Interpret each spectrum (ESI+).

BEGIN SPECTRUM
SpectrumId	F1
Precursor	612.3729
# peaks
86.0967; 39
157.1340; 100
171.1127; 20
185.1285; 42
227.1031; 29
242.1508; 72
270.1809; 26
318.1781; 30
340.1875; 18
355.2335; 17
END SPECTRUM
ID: Small ions: 171.1127 C8H15N2O2+, 157.1340 C8H17N2O+, 86.0967 C5H12N+. Possible markers: 86.0967 (leucine or isoleucine immonium). Formula: undetermined. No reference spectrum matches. Retention 4.4 min.

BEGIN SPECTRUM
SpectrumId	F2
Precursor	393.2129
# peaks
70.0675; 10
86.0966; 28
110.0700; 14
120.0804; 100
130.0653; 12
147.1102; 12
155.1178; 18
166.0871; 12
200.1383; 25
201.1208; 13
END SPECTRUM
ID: [M+H]+ of C19H28N4O5; a weak lead is Leu-Asn-Phe, CC(C)CC(N)C(=O)NC(CC(N)=O)C(=O)NC(Cc1ccccc1)C(=O)O or something close to it. Retention 4.0 min.
Peak formulas, by exact mass: 166.0871 C9H12NO2+; 155.1178 C8H15N2O+; 130.0653 C9H8N+; 86.0966 C5H12N+

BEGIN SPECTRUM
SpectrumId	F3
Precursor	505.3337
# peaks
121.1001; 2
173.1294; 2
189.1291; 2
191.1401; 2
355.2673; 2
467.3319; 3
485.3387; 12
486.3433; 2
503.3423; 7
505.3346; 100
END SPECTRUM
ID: Tentative composition C30H47O6+. The selected precursor is its M+2 isotope peak. Retention 5.5 min.

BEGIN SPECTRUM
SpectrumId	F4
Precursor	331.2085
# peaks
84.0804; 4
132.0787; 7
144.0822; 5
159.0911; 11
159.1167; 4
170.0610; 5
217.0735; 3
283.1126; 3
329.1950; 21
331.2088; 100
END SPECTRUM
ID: Small ions: 159.1167 C12H15+, 84.0804 C5H10N+. Possible markers: 84.0804 (lysine or pipecolate immonium). Formula: undetermined. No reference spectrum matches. Retention 4.4 min.

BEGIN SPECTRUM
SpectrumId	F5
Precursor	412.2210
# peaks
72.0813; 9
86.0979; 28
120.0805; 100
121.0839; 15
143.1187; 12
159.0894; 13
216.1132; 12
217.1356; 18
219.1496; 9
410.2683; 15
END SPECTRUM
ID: Small ions: 72.0813 C4H10N+. Formula: undetermined. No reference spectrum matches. Retention 4.2 min.

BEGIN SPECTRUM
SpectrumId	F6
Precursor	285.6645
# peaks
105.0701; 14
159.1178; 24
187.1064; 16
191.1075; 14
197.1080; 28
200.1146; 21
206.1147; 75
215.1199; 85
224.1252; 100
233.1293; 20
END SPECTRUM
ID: Formula: undetermined. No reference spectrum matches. Retention 5.4 min.

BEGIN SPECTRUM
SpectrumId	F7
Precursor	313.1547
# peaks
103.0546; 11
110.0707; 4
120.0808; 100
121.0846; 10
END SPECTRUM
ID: [M+H]+ of C18H20N2O3; probably Phe-Phe, NC(Cc1ccccc1)C(=O)NC(Cc1ccccc1)C(=O)O or a near isomer. Retention 3.9 min.
Peak formulas, by exact mass: 103.0546 C8H7+
Candidates for C18H20N2O3 [M+H]+, with the chance of each: Phe-Phe, NC(Cc1ccccc1)C(=O)NC(Cc1ccccc1)C(=O)O 0.86; not listed 0.14

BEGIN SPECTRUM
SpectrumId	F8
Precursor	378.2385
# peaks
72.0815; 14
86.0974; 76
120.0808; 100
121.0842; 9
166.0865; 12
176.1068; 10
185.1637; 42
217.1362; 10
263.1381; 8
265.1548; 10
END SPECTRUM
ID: [M+H]+ of C20H31N3O4; a weak lead is Val-Ile-Phe, CCC(C)C(NC(=O)C(N)C(C)C)C(=O)NC(Cc1ccccc1)C(=O)O or something close to it. Likely class: Polypeptides. Retention 4.0 min.
Peak formulas, by exact mass: 265.1548 C14H21N2O3+ (loss of C6H11NO); 263.1381 C14H19N2O3+ (loss of C6H13NO); 176.1068 C11H14NO+; 166.0865 C9H12NO2+; 86.0974 C5H12N+; 72.0815 C4H10N+
Candidates for C20H31N3O4 [M+H]+, with the chance of each: Val-Leu-Phe, CC(C)CC(NC(=O)C(N)C(C)C)C(=O)NC(Cc1ccccc1)C(=O)O 0.19; Val-Ile-Phe, CCC(C)C(NC(=O)C(N)C(C)C)C(=O)NC(Cc1ccccc1)C(=O)O 0.08; not listed 0.73

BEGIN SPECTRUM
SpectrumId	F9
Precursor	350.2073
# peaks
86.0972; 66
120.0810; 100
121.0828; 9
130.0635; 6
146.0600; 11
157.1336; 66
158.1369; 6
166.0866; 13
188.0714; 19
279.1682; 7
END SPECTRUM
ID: [M+H]+ of C18H27N3O4; a weak lead is Ala-Leu-Phe, CC(C)CC(NC(=O)C(C)N)C(=O)NC(Cc1ccccc1)C(=O)O or something close to it. Retention 4.0 min.
Peak formulas, by exact mass: 188.0714 C11H10NO2+ (loss of C7H18N2O2); 166.0866 C9H12NO2+ (loss of C9H16N2O2); 157.1336 C8H17N2O+ (loss of C10H11NO3); 146.0600 C9H8NO+; 86.0972 C5H12N+
Candidates for C18H27N3O4 [M+H]+, with the chance of each: Ala-Leu-Phe, CC(C)CC(NC(=O)C(C)N)C(=O)NC(Cc1ccccc1)C(=O)O 0.40; Ala-Ile-Phe, CCC(C)C(NC(=O)C(C)N)C(=O)NC(Cc1ccccc1)C(=O)O 0.04; Ala-Phe-Leu, CC(C)CC(NC(=O)C(Cc1ccccc1)NC(=O)C(C)N)C(=O)O 0.03; not listed 0.53

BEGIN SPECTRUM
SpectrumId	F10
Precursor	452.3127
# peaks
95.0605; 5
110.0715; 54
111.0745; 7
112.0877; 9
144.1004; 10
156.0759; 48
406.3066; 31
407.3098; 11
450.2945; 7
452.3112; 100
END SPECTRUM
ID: C24H42N3O5+; most likely C24H41N3O5 as [M+H]+. No structure assigned. This scan alone may not settle the call. Retention 4.8 min.
Peak formulas, by exact mass: 452.3112 precursor; 406.3066 C23H40N3O3+ (loss of CH2O2); 156.0759 C6H10N3O2+; 112.0877 C5H10N3+; 110.0715 C5H8N3+; 95.0605 C5H7N2+
Candidates for C24H41N3O5 [M+H]+, with the chance of each: O=C(O)CCCCCCCCCCCCCCCCC(=O)NC(Cc1cnc[nH]1)C(=O)O (in silico) 0.15; not listed 0.85

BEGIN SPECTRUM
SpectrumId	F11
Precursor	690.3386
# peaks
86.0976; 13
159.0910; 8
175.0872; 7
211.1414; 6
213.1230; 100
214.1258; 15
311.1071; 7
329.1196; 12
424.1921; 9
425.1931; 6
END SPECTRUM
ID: Formula: undetermined. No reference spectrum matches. Retention 4.1 min.

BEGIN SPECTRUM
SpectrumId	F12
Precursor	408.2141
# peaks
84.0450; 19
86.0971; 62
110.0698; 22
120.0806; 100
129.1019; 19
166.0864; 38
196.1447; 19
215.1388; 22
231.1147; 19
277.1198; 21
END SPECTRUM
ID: C20H30N3O6+; most likely C20H29N3O6 as [M+H]+. No structure assigned. Retention 3.9 min.
Peak formulas, by exact mass: 215.1388 C10H19N2O3+ (loss of C10H11NO3); 196.1447 C10H18N3O+; 166.0864 C9H12NO2+; 129.1019 C6H13N2O+; 86.0971 C5H12N+; 84.0450 C4H6NO+
Candidates for C20H29N3O6 [M+H]+, with the chance of each: Ile-Glu-Phe, CCC(C)C(N)C(=O)NC(CCC(=O)O)C(=O)NC(Cc1ccccc1)C(=O)O 0.17; Leu-Glu-Phe, CC(C)CC(N)C(=O)NC(CCC(=O)O)C(=O)NC(Cc1ccccc1)C(=O)O 0.13; not listed 0.70

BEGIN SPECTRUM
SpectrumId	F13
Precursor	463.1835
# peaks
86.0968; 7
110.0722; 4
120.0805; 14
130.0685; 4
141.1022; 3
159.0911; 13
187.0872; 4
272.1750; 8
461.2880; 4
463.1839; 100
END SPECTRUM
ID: [M+Na]+ of C24H28N2O6; best candidate, uncertain: Diferuloyl putrescine, COc1cc(C=CC(=O)NCCCCNC(=O)C=Cc2ccc(O)c(OC)c2)ccc1O. This scan alone may not settle the call. Retention 4.6 min.
Peak formulas, by exact mass: 463.1839 precursor; 187.0872 C11H11N2O+; 159.0911 C10H11N2+; 141.1022 C7H13N2O+; 86.0968 C5H12N+
Candidates for C24H28N2O6 [M+Na]+, with the chance of each: Diferuloyl putrescine, COc1cc(C=CC(=O)NCCCCNC(=O)C=Cc2ccc(O)c(OC)c2)ccc1O 0.63; COc1ccc(C=CC(=O)NCCCCNC(=O)C=Cc2ccc(OC)c(O)c2)cc1O 0.06; not listed 0.31

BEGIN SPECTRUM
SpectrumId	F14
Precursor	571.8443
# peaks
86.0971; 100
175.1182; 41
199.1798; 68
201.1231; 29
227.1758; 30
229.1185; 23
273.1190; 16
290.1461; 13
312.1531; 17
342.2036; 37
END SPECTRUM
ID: Formula: undetermined. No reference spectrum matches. Retention 4.7 min.

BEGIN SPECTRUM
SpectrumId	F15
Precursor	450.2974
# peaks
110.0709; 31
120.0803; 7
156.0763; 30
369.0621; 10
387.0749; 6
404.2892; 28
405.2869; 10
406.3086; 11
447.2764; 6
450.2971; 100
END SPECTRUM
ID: C24H40N3O5+; most likely C24H39N3O5 as [M+H]+. No structure assigned. Retention 4.7 min.

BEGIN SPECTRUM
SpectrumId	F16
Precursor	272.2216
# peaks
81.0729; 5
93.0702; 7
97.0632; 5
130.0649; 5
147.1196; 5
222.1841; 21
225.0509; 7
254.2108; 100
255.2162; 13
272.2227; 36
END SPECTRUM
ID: [M+H]+ of C15H29NO3; best candidate, uncertain: COC(=O)CCCCCCCC1CCC(O)C(C)N1. Retention 4.2 min.
Peak formulas, by exact mass: 272.2227 precursor; 254.2108 C15H28NO2+ (loss of H2O); 93.0702 C7H9+ (loss of C8H21NO3)
Candidates for C15H29NO3 [M+H]+, with the chance of each: COC(=O)CCCCCCCC1CCC(O)C(C)N1 0.52; not listed 0.48

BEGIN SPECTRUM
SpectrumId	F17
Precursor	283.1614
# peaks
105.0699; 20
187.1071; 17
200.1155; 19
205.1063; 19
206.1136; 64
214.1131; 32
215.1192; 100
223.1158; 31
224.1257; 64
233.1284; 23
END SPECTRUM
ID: Formula: undetermined. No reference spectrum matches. Retention 5.4 min.

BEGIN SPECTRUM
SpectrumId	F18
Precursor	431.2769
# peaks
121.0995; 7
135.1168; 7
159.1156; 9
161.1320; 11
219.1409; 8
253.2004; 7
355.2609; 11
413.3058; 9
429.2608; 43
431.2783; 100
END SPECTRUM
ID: Composition C24H40NaO5+; not identified further. Retention 5.4 min.

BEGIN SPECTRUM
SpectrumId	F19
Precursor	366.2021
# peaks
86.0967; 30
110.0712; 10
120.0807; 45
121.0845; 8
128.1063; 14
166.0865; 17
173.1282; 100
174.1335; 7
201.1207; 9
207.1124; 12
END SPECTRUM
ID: [M+H]+ of C18H27N3O5; a weak lead is Ser-Leu-Phe, CC(C)CC(NC(=O)C(N)CO)C(=O)NC(Cc1ccccc1)C(=O)O or something close to it. Retention 4.0 min.
Peak formulas, by exact mass: 207.1124 C11H15N2O2+ (loss of C7H13NO3); 173.1282 C8H17N2O2+ (loss of C10H11NO3); 166.0865 C9H12NO2+; 128.1063 C7H14NO+; 110.0712 C5H8N3+; 86.0967 C5H12N+
Candidates for C18H27N3O5 [M+H]+, with the chance of each: Ser-Leu-Phe, CC(C)CC(NC(=O)C(N)CO)C(=O)NC(Cc1ccccc1)C(=O)O 0.26; Ser-Ile-Phe, CCC(C)C(NC(=O)C(N)CO)C(=O)NC(Cc1ccccc1)C(=O)O 0.07; not listed 0.67

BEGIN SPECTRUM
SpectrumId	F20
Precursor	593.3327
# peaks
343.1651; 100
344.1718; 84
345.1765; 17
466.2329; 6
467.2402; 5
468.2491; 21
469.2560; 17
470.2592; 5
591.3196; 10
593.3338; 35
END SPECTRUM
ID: C33H45N4O6+; most likely C33H44N4O6 as [M+H]+. No structure assigned. Likely class: Tetrapyrroles and derivatives. Retention 4.6 min.
Peak formulas, by exact mass: 593.3338 precursor; 469.2560 C26H35N3O5+•; 468.2491 C26H34N3O5+ (loss of C7H11NO); 466.2329 C26H32N3O5+ (loss of C7H13NO); 343.1651 C19H23N2O4+
Candidates for C33H44N4O6 [M+H]+, with the chance of each: CCC1=C(C)C(=O)NC1CC1=NC(=Cc2[nH]c(CC3NC(=O)C(CC)C3C)c(C)c2CCC(=O)O)C(CCC(=O)O)=C1C (in silico) 0.12; CCC=C(C)C(Cc1[nH]c(C=C2N=C(CC3NC(=O)C(C)=C3CC)C(C)=C2CCC(=O)O)c(CCC(=O)O)c1C)NC=O 0.04; not listed 0.84

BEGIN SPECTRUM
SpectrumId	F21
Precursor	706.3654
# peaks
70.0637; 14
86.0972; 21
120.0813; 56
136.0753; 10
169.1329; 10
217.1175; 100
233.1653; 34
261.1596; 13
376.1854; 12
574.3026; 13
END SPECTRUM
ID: Small ions: 136.0753 C8H10NO+. Formula: undetermined. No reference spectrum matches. Retention 4.5 min.

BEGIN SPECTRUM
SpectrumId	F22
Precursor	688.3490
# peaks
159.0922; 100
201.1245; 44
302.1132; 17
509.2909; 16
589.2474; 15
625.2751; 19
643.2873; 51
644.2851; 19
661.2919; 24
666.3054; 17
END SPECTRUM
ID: Small ions: 159.0922 C10H11N2+. Possible markers: 159.0922 (tryptophan immonium). Formula: undetermined. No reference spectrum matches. Retention 5.0 min.

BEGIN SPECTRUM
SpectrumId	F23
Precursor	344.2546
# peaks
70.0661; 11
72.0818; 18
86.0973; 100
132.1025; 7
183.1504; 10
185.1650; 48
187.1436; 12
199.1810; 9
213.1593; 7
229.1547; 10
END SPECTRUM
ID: C17H34N3O4+; most likely C17H33N3O4 as [M+H]+. No structure assigned. This scan alone may not settle the call. Retention 3.8 min.
Peak formulas, by exact mass: 229.1547 C11H21N2O3+ (loss of C6H13NO); 213.1593 C11H21N2O2+ (loss of C6H13NO2); 199.1810 C11H23N2O+ (loss of C6H11NO3); 187.1436 C9H19N2O2+ (loss of C8H15NO2); 185.1650 C10H21N2O+ (loss of C7H13NO3); 132.1025 C6H14NO2+; 86.0973 C5H12N+; 72.0818 C4H10N+; 70.0661 C4H8N+

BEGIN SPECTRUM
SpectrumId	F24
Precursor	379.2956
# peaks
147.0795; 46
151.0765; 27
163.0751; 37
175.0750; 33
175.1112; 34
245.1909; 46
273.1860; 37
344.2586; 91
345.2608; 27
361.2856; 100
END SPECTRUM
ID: C22H39N2O3+; most likely C22H38N2O3 as [M+H]+. No structure assigned. Retention 5.4 min.
Peak formulas, by exact mass: 361.2856 C22H37N2O2+ (loss of H2O); 344.2586 C22H34NO2+ (loss of H2O + NH3); 245.1909 C17H25O+ (loss of C5H14N2O2); 175.1112 C12H15O+; 175.0750 C11H11O2+; 163.0751 C10H11O2+; 147.0795 C10H11O+

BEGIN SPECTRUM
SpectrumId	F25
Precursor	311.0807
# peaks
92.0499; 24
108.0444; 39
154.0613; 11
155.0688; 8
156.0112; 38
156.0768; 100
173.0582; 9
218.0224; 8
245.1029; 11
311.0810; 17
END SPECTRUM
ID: [M+H]+ of C12H14N4O4S, probably Sulfadimethoxine, COc1cc(NS(=O)(=O)c2ccc(N)cc2)nc(OC)n1. Retention 4.5 min.
Peak formulas, by exact mass: 311.0810 precursor; 245.1029 C12H13N4O2+ (loss of H2O2S); 218.0224 C6H8N3O4S+ (piece *S(=O)(=O)Nc1cc(OC)nc(OC)n1); 156.0768 C6H10N3O2+ (piece *Nc1cc(OC)nc(OC)n1); 156.0112 C6H6NO2S+ (piece *S(=O)(=O)c1ccc(N)cc1); 154.0613 C6H8N3O2+ (piece *Nc1cc(OC)nc(OC)n1); 108.0444 C6H6NO+; 92.0499 C6H6N+ (piece *c1ccc(N)cc1)
Candidates for C12H14N4O4S [M+H]+, with the chance of each: Sulfadimethoxine, COc1cc(NS(=O)(=O)c2ccc(N)cc2)nc(OC)n1 0.79; sulphamoprine, COc1cc(OC)nc(NS(=O)(=O)c2ccc(N)cc2)n1 0.09; Sulfadoxine, COc1ncnc(NS(=O)(=O)c2ccc(N)cc2)c1OC 0.05; not listed 0.07

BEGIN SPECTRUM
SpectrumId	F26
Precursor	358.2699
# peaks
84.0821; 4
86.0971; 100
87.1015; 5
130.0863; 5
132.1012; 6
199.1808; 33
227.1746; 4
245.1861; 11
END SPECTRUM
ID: C18H36N3O4+; most likely C18H35N3O4 as [M+H]+. No structure assigned. Retention 4.1 min.
Peak formulas, by exact mass: 245.1861 C12H25N2O3+ (loss of C6H11NO); 227.1746 C12H23N2O2+ (loss of C6H13NO2); 199.1808 C11H23N2O+ (loss of C7H13NO3); 132.1012 C6H14NO2+; 130.0863 C6H12NO2+; 86.0971 C5H12N+
Candidates for C18H35N3O4 [M+H]+, with the chance of each: Leu-leu-leu, CC(C)CC(N)C(=O)NC(CC(C)C)C(=O)NC(CC(C)C)C(=O)O 0.15; Ile-Ile-Ile, CCC(C)C(N)C(=O)NC(C(=O)NC(C(=O)O)C(C)CC)C(C)CC 0.04; not listed 0.81

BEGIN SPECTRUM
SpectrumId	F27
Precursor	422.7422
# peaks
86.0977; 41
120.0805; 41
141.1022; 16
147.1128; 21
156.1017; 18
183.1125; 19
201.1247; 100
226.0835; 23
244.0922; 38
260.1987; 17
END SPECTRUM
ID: Small ions: 156.1017 C8H14NO2+, 147.1128 C6H15N2O2+, 141.1022 C7H13N2O+. Formula: undetermined. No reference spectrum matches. Retention 3.9 min.

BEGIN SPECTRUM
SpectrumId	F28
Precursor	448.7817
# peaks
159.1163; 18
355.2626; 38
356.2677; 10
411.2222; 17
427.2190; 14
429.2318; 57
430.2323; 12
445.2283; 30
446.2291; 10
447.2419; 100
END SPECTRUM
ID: Small ions: 159.1163 C12H15+. Formula: undetermined. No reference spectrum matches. Retention 5.4 min.

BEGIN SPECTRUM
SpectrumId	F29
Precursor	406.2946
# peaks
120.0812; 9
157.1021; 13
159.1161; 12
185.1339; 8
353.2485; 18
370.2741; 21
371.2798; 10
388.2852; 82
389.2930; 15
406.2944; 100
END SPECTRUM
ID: C24H40NO4+; most likely C24H39NO4 as [M+H]+. No structure assigned. Retention 4.7 min.
Peak formulas, by exact mass: 406.2944 precursor; 389.2930 C24H39NO3+•; 388.2852 C24H38NO3+ (loss of H2O); 370.2741 C24H36NO2+ (loss of 2 H2O); 353.2485 C24H33O2+ (loss of 2 H2O + NH3); 159.1161 C12H15+; 157.1021 C12H13+
Candidates for C24H39NO4 [M+H]+, with the chance of each: CC(CCC(=O)O)C1CCC2C3NC(=O)CC4CC(O)CCC4(C)C3CCC12C 0.14; CC(CCC(=O)O)C1CCC2C3C(=NO)CC4CC(O)CCC4(C)C3CCC12C 0.10; CC(CCC(=O)O)C1CCC2C3CCC4CC(O)CCC4(C)C3CC(=O)NC12C 0.04; not listed 0.72

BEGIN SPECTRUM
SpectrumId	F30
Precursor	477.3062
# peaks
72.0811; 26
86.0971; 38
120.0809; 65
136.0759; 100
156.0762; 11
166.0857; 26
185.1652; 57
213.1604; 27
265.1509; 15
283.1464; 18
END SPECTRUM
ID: C25H41N4O5+; most likely C25H40N4O5 as [M+H]+. No structure assigned. Retention 4.3 min.
Peak formulas, by exact mass: 265.1509 C9H21N4O5+; 213.1604 C11H21N2O2+; 185.1652 C10H21N2O+; 166.0857 C9H12NO2+; 156.0762 C6H10N3O2+; 136.0759 C8H10NO+; 86.0971 C5H12N+; 72.0811 C4H10N+
Candidates for C25H40N4O5 [M+H]+, with the chance of each: CC(C)CC(N)C(=O)NC(C(=O)NC(C(=O)NC(Cc1ccccc1)C(=O)O)C(C)C)C(C)C (in silico) 0.10; CCC(C)C(N)C(=O)NC(C(=O)NC(C(=O)NC(Cc1ccccc1)C(=O)O)C(C)C)C(C)C (in silico) 0.04; CC(C)CC(NC(=O)C(N)C(C)C)C(=O)NC(C(=O)NC(Cc1ccccc1)C(=O)O)C(C)C (in silico) 0.03; not listed 0.83

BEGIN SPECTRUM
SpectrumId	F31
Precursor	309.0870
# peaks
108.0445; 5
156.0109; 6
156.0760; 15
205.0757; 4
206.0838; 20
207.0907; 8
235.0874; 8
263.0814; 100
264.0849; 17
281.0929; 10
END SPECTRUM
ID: [M+H]+ of C17H12N2O4, probably Flazin, O=C(O)c1cc2c([nH]c3ccccc32)c(-c2ccc(CO)o2)n1. Retention 4.7 min.
Peak formulas, by exact mass: 281.0929 C16H13N2O3+ (loss of CO); 263.0814 C16H11N2O2+ (loss of CH2O2); 235.0874 C15H11N2O+ (loss of C2H2O3); 207.0907 C14H11N2+ (loss of C3H2O4); 206.0838 C14H10N2+•; 205.0757 C14H9N2+ (loss of C3H4O4); 108.0445 C6H6NO+
Candidates for C17H12N2O4 [M+H]+, with the chance of each: Flazin, O=C(O)c1cc2c([nH]c3ccccc32)c(-c2ccc(CO)o2)n1 0.80; not listed 0.20

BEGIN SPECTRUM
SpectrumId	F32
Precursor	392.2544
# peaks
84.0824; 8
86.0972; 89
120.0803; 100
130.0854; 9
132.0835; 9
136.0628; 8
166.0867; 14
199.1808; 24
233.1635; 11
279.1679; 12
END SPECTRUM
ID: [M+H]+ of C21H33N3O4; a weak lead is Leu-Ile-Phe, CCC(C)C(NC(=O)C(N)CC(C)C)C(=O)NC(Cc1ccccc1)C(=O)O or something close to it. Likely class: Polypeptides. Retention 4.3 min.
Peak formulas, by exact mass: 199.1808 C11H23N2O+ (loss of C10H11NO3); 166.0867 C9H12NO2+; 130.0854 C6H12NO2+; 86.0972 C5H12N+
Candidates for C21H33N3O4 [M+H]+, with the chance of each: Leu-Leu-Phe, CC(C)CC(N)C(=O)NC(CC(C)C)C(=O)NC(Cc1ccccc1)C(=O)O 0.14; Ile-Leu-Phe, CCC(C)C(N)C(=O)NC(CC(C)C)C(=O)NC(Cc1ccccc1)C(=O)O 0.05; Ile-Ile-Phe, CCC(C)C(N)C(=O)NC(C(=O)NC(Cc1ccccc1)C(=O)O)C(C)CC 0.04; Leu-Ile-Phe, CCC(C)C(NC(=O)C(N)CC(C)C)C(=O)NC(Cc1ccccc1)C(=O)O 0.03; not listed 0.74

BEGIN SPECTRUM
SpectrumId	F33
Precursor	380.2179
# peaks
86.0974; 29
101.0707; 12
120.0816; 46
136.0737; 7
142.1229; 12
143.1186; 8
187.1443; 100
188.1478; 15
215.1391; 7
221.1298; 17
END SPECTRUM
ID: [M+H]+ of C19H29N3O5; a weak lead is Thr-Leu-Phe, CC(C)CC(NC(=O)C(N)C(C)O)C(=O)NC(Cc1ccccc1)C(=O)O or something close to it. Retention 3.9 min.
Peak formulas, by exact mass: 215.1391 C10H19N2O3+ (loss of C9H11NO2); 187.1443 C9H19N2O2+ (loss of C10H11NO3); 143.1186 C7H15N2O+; 142.1229 C8H16NO+; 101.0707 C4H9N2O+; 86.0974 C5H12N+
Candidates for C19H29N3O5 [M+H]+, with the chance of each: Thr-Leu-Phe, CC(C)CC(NC(=O)C(N)C(C)O)C(=O)NC(Cc1ccccc1)C(=O)O 0.09; Thr-Phe-Leu, CC(C)CC(NC(=O)C(Cc1ccccc1)NC(=O)C(N)C(C)O)C(=O)O 0.06; Thr-Phe-Ile, CCC(C)C(NC(=O)C(Cc1ccccc1)NC(=O)C(N)C(C)O)C(=O)O 0.04; Thr-Ile-Phe, CCC(C)C(NC(=O)C(N)C(C)O)C(=O)NC(Cc1ccccc1)C(=O)O 0.04; not listed 0.77

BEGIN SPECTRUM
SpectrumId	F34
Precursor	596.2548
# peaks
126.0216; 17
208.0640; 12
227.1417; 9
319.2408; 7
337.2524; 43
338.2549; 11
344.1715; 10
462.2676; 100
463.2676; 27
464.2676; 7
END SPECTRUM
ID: Composition C26H46NO10S2+; not identified further. Retention 4.8 min.

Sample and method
Organism: Mus musculus
Instrument: maXis
Preparation in this study: C18 reversed-phase UHPLC, Bruker maXis Impact QTOF, positive polarity LC-MS/MS.
Sample metadata: method: C18 reversed-phase UHPLC, positive mode, maXis Impact
Dataset: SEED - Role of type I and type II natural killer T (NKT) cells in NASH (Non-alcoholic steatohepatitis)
